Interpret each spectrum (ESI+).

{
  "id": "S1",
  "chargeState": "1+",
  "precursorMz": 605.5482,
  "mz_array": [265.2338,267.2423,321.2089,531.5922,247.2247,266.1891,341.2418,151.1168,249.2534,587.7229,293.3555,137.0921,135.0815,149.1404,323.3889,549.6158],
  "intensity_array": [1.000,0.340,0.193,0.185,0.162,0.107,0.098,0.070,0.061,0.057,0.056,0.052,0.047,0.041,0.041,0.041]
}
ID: Ion formula C39H73O4+; adduct and structure open. A better scan would help confirm this. RT 88.9 min.

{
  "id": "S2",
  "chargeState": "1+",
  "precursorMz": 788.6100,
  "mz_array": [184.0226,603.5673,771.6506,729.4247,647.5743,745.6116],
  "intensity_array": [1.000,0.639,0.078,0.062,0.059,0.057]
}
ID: Tentative composition C44H87NO8P+. A better scan would help confirm this. RT 88.4 min.

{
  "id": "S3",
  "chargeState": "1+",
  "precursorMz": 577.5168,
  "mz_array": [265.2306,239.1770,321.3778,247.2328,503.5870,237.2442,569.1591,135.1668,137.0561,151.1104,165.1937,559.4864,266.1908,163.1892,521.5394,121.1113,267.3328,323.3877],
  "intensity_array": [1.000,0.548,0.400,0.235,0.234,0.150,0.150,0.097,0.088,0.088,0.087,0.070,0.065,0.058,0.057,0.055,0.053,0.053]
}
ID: Ion formula C37H69O4+; adduct and structure open. A better scan would help confirm this. Some main peaks are unassigned, so the spectrum may be mixed. RT 88.7 min.

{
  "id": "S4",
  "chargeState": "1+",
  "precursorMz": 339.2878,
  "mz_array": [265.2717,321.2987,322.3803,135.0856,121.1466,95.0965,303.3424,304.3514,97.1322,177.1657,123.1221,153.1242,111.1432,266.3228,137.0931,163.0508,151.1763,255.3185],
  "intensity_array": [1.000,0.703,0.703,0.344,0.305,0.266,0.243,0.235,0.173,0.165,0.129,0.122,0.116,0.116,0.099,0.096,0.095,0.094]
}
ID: Ion formula C21H39O3+; adduct and structure open. A better scan would help confirm this. Some main peaks are unassigned, so the spectrum may be mixed. RT 87.4 min.

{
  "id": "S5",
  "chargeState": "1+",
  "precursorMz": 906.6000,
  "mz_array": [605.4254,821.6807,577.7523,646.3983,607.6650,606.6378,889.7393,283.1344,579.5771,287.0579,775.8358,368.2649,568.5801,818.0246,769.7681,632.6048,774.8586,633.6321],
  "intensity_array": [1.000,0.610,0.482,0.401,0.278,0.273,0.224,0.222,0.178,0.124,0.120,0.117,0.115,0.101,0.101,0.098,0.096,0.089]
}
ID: Tentative composition C47H89NO13P+. This ion alone may not settle the call. RT 87.4 min.

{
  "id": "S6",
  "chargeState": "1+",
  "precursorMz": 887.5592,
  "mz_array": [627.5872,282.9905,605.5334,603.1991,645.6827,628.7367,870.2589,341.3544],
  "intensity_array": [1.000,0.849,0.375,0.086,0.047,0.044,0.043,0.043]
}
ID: Tentative composition C47H84O13P+. This ion alone may not settle the call. RT 88.5 min.
Annotated peaks: 605.5334 = C35H73O7+; 627.5872 = C46H75+

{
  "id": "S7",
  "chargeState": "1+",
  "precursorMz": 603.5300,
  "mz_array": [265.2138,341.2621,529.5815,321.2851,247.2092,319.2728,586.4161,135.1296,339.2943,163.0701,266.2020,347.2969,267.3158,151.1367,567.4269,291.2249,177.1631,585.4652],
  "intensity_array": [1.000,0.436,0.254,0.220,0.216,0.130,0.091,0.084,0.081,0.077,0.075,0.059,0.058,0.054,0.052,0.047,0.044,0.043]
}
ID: Tentative composition C39H71O4+. A better scan would help confirm this. RT 89.2 min.

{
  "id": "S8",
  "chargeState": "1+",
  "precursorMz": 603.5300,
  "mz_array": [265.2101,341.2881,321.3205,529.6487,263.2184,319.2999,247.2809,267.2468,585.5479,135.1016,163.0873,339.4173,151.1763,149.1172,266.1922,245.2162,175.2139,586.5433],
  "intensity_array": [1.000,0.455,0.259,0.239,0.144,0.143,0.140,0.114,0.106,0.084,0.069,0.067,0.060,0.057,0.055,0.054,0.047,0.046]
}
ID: Tentative composition C39H71O4+. A better scan would help confirm this. Some main peaks are unassigned, so the spectrum may be mixed. RT 88.2 min.

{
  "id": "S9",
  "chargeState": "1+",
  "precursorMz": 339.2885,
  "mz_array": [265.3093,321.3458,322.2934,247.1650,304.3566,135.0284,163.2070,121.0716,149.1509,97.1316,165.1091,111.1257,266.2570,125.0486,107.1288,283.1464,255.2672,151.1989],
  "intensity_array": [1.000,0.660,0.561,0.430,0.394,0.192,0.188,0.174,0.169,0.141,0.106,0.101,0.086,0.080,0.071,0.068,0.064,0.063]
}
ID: Ion formula C21H39O3+; adduct and structure open. A better scan would help confirm this. Some main peaks are unassigned, so the spectrum may be mixed. RT 88.4 min.

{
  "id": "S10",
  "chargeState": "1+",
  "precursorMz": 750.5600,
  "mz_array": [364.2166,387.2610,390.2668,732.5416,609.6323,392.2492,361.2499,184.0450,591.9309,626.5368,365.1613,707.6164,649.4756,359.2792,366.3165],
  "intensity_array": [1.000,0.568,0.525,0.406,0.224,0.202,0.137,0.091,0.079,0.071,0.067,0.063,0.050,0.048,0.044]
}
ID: Tentative formulas, best first: C40H81NO9P+ (70% of fragment height). RT 88.3 min.

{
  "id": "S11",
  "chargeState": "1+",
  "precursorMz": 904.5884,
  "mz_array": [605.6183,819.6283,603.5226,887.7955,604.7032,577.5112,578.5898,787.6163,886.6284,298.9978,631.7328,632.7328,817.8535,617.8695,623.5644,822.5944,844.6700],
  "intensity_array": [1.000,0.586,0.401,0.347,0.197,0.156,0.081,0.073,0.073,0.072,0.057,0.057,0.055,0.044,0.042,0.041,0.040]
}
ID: Tentative composition C47H87NO13P+. RT 88.0 min.

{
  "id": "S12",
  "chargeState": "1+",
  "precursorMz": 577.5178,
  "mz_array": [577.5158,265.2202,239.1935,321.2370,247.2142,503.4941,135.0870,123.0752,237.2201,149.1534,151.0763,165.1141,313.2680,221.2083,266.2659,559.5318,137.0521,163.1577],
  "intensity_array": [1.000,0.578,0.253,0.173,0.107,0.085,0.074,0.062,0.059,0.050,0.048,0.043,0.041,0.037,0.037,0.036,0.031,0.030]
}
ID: Tentative composition C37H69O4+. A better scan would help confirm this. Some main peaks are unassigned, so the spectrum may be mixed. RT 87.7 min.

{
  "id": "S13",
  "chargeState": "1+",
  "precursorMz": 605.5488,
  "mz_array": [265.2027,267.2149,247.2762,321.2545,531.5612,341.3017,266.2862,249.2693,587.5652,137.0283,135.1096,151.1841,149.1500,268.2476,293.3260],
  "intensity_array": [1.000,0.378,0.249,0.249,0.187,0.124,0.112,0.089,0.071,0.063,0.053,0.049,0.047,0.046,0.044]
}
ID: Tentative composition C39H73O4+. RT 90.0 min.

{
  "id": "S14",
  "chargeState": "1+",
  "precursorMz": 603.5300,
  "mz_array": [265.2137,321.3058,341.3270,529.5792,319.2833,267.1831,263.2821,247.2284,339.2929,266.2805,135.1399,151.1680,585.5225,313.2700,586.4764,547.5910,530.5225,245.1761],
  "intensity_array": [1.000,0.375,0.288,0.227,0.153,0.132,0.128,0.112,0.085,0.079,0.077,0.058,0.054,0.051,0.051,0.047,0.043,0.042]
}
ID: Ion formula C39H71O4+; adduct and structure open. A better scan would help confirm this. RT 87.1 min.

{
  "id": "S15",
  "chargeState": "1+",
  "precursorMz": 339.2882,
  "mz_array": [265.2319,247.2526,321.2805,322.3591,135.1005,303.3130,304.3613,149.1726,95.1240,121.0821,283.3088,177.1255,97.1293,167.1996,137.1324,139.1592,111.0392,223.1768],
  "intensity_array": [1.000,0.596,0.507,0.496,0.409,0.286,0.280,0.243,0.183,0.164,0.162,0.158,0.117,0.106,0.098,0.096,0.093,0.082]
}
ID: Tentative composition C21H39O3+. Some main peaks are unassigned, so the spectrum may be mixed. RT 89.5 min.

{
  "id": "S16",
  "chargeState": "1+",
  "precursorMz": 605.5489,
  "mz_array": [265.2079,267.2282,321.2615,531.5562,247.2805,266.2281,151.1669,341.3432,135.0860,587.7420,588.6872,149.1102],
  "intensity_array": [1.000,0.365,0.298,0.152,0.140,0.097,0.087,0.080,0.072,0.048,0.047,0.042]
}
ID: Ion formula C39H73O4+; adduct and structure open. A better scan would help confirm this. RT 87.8 min.

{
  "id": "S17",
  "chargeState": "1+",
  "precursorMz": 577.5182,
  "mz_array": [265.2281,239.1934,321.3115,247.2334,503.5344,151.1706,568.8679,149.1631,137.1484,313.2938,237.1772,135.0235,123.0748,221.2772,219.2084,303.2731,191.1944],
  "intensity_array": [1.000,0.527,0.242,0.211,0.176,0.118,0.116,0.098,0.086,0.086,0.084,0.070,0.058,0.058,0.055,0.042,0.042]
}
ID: Ion formula C37H69O4+; adduct and structure open. A better scan would help confirm this. RT 89.8 min.

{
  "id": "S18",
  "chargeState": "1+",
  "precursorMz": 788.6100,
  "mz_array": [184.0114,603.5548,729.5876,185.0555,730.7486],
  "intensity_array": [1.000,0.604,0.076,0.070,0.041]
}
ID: Tentative composition C44H87NO8P+. A better scan would help confirm this. RT 89.5 min.

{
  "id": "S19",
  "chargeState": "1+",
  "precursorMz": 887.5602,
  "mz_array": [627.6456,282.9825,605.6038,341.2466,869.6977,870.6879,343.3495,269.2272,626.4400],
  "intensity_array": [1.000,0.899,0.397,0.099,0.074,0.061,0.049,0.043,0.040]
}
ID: Likely the lipid PI 38:4 (C47H83O13P, [M+H]+). A better scan would help confirm this. RT 87.4 min.
Annotated peaks: 269.2272 = C20H29+; 341.2466 = C23H33O2+; 605.6038 = C44H77+

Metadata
Species: Homo sapiens
Mass spectrometer: LTQ Orbitrap Velos
Study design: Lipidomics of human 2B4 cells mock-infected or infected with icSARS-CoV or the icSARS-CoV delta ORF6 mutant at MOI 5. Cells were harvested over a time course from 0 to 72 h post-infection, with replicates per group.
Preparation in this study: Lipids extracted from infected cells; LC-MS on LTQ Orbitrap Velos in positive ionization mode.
Dose: MOI 5
Material: cells
Time: 72 h post-infection
Method: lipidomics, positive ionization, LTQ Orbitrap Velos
Treatment: icSARS-CoV infection
Strain: 2B4
Data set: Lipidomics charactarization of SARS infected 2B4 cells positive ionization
